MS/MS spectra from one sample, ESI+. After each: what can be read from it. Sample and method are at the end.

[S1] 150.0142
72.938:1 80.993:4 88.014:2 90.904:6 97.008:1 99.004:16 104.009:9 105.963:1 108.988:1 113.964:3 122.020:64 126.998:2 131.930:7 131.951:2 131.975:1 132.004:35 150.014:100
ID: Losses from the precursor: H2O to 132.004, CO to 122.020, CH2O2 to 104.009. It comes off at 1417 s.

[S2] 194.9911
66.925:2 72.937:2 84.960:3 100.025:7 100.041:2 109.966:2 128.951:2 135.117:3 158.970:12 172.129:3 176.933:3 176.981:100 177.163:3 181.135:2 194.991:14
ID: Reads as inorganic or metal-containing ion. Confidence 0.80. It comes off at 1418 s.

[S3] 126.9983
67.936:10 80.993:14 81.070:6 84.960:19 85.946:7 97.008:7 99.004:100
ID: Losses from the precursor: CO to 99.004, CH2O2 to 80.993. It comes off at 1419 s.

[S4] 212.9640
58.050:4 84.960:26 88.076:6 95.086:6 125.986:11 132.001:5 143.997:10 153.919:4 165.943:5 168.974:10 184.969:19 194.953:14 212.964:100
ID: Reads as inorganic or metal-containing ion. Confidence 0.65. It comes off at 1419 s.

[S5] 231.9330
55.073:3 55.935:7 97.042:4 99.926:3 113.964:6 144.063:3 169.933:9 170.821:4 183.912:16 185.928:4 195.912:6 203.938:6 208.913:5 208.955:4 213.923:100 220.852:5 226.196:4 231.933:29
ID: Reads as inorganic or metal-containing ion. Confidence 0.80. It comes off at 1421 s.

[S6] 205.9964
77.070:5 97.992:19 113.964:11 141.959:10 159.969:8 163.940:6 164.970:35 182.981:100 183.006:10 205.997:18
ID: Reads as inorganic or metal-containing ion. Confidence 0.80. It comes off at 1421 s.

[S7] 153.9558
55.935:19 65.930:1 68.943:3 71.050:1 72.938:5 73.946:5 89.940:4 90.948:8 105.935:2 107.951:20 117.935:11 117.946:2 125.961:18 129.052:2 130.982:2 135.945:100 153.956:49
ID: Reads as inorganic or metal-containing ion. Confidence 0.80. It comes off at 1423 s.

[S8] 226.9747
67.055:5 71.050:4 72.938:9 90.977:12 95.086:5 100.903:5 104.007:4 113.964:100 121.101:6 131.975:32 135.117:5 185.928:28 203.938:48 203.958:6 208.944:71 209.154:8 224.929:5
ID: Reads as inorganic or metal-containing ion. Confidence 0.80. It comes off at 1424 s.

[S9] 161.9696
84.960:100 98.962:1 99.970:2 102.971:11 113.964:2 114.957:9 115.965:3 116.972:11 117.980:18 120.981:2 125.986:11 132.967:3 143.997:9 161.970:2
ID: Reads as inorganic or metal-containing ion. Confidence 0.80. It comes off at 1426 s.

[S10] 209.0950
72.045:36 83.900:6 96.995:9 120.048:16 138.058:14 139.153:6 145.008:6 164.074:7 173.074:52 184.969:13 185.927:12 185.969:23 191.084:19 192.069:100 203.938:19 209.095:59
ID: Candidate ion formulas, none certain: C7H17N2O3S+, score 0.54. Top candidate: [M+H]+ of C7H16N2O3S. Losses from the precursor: NH3 to 192.069, H2O to 191.084, 2 H2O to 173.074. It comes off at 1428 s.

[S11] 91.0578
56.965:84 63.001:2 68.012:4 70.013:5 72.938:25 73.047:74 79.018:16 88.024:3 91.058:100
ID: Losses from the precursor: H2O to 73.047. It comes off at 1442 s.

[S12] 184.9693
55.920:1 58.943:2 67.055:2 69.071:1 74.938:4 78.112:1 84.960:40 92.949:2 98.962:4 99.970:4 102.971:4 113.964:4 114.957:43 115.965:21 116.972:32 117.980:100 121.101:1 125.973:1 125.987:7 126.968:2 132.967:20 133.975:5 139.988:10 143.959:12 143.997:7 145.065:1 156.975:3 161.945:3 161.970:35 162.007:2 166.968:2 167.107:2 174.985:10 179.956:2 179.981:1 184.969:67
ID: Reads as inorganic or metal-containing ion. Confidence 0.80. It comes off at 1442 s.

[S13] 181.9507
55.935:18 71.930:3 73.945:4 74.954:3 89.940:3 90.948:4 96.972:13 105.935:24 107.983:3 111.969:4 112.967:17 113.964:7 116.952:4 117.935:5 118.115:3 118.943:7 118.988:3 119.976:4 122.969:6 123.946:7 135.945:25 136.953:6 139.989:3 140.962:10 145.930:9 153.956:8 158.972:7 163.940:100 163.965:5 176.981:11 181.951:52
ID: Reads as inorganic or metal-containing ion. Confidence 0.80. It comes off at 1443 s.

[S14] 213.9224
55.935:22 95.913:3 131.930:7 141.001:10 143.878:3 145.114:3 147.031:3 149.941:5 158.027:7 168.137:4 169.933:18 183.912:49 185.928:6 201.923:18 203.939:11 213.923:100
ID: Reads as inorganic or metal-containing ion. Confidence 0.80. It comes off at 1444 s.

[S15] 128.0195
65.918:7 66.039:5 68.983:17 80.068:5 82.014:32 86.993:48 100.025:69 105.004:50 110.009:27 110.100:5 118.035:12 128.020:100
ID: Probably not a sample metabolite as such: magnesium adduct ion, MgC3H6NO3+. Confidence 0.56. It comes off at 1444 s.

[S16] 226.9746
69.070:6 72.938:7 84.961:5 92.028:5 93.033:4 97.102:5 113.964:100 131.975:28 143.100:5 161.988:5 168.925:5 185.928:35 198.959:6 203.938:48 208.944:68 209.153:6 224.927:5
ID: Reads as inorganic or metal-containing ion. Confidence 0.80. It comes off at 1445 s.

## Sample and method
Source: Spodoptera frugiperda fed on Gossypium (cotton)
Mass spectrometer: Q Exactive
Preparation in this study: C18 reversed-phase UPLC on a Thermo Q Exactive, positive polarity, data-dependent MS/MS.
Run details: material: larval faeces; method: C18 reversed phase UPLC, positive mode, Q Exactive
Title: Massive Cotton pos gutcontent faeces
